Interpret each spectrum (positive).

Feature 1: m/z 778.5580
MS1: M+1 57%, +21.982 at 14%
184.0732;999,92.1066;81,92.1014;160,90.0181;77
Ion formula probably C41H81NO10P+. Class: Glycerophospholipids. It comes off at 118 s. Energy setting: 30.
Annotated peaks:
  90.0181 C2H4NO3+
  184.0732 C5H15NO4P+

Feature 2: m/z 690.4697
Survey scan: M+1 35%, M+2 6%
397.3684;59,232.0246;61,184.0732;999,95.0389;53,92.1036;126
Likely formula C36H70NO10P ([M+H-H2O]+, ion C36H69NO9P+). It comes off at 122 s. Energy setting: 30.
Annotated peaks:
  184.0732 C5H15NO4P+
  232.0246 C11H6NO5+
  397.3684 C25H49O3+

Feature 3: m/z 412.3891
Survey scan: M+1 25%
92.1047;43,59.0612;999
Formula candidates: C24H50N3O2+ (score 0.64, explains 60%). If right, neutral C24H49N3O2, [M+H]+. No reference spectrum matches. It comes off at 121 s. Energy setting: 30.

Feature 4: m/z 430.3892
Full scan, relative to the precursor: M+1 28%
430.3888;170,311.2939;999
Ion formula probably C25H52NO4+. This scan alone may not settle the call. It comes off at 119 s. Energy setting: 30.

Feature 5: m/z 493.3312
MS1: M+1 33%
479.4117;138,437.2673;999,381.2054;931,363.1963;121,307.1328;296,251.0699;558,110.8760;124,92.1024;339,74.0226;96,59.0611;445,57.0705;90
No confident formula. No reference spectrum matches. It comes off at 119 s. Energy setting: 30.

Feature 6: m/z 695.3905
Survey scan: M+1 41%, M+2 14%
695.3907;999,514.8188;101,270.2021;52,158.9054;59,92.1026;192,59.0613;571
The ion is C39H60KO8+. This ion alone may not settle the call. It comes off at 123 s. Energy setting: 30.

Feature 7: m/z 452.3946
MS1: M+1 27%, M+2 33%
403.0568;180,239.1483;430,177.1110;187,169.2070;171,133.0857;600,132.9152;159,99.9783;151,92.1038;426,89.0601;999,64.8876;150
The ion is C24H54NO6+. This scan alone may not settle the call. It comes off at 119 s. Energy setting: 30.

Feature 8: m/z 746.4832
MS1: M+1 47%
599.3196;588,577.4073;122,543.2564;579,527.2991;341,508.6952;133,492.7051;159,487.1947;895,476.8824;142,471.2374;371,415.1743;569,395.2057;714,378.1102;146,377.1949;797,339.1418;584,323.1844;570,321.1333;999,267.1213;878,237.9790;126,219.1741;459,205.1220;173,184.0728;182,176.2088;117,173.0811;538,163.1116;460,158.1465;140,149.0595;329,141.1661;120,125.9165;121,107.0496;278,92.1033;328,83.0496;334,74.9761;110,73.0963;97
No confident formula. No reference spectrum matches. It comes off at 119 s. Energy setting: 30.

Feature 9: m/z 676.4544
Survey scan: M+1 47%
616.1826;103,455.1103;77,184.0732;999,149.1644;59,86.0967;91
Ion formula probably C35H67NO9P+. Class: Glycerophospholipids. It comes off at 119 s. Energy setting: 30.
Annotated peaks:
  86.0967 C5H12N+
  184.0732 C5H15NO4P+

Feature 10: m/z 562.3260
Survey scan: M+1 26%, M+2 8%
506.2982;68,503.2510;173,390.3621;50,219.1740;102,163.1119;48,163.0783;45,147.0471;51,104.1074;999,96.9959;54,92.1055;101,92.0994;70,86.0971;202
Likely the lipid LPC 18:0 (C26H54NO7P, [M+K]+). It comes off at 120 s. Energy setting: 30.
Annotated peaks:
  86.0971 C5H12N+
  104.1074 C5H14NO+
  163.1119 C11H15O+

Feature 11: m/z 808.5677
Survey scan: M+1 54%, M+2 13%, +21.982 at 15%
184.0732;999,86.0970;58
[M+H]+ of C42H82NO11P; a weak lead is CCCCCCCCCCCCCCCC(=O)OCC(COP(=O)([O-])OCC[N+](C)(C)C)OC(=O)CCCCCCCC1OOC(CCCCCCCC)O1 or something close to it. Class: Glycerophospholipids. It comes off at 120 s. Energy setting: 30.
Annotated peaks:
  86.0970 C5H12N+
  184.0732 C5H15NO4P+

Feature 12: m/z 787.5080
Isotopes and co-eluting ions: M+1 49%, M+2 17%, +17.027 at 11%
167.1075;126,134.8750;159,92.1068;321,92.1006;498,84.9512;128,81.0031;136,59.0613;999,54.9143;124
No confident formula. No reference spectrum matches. It comes off at 120 s. Energy setting: 30.

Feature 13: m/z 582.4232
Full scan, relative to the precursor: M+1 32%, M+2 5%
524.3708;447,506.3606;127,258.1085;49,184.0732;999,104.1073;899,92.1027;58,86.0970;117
No confident formula. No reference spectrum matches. It comes off at 120 s. Energy setting: 30.

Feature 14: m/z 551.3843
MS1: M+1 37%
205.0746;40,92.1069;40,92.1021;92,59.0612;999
Formula candidates: C34H51N2O4+ (score 0.29, explains 64%). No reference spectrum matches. It comes off at 119 s. Energy setting: 30.

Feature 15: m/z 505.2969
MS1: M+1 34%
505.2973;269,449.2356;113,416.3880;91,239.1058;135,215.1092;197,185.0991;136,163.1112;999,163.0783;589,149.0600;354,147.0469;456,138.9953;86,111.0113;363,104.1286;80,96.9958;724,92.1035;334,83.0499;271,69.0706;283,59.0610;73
Neutral losses: C4H8 to 449.2356. No confident formula. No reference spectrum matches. It comes off at 120 s. Energy setting: 30.

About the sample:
Organism: Homo sapiens
Instrument: Thermo Q Exactive Orbitrap
Study design: Human CD34+ derived erythroid cells were CRISPR edited to delete GLUT1 (SLC2A1) or given a non-targeting guide, then differentiated into reticulocytes. Metabolomics and lipidomics were run to find metabolic changes from GLUT1 absence.
Material: cultured CD34+-derived reticulocytes
Extract: MeOH:MeCN:H2O (5:3:2)
Method: lipidomics, positive mode
Study: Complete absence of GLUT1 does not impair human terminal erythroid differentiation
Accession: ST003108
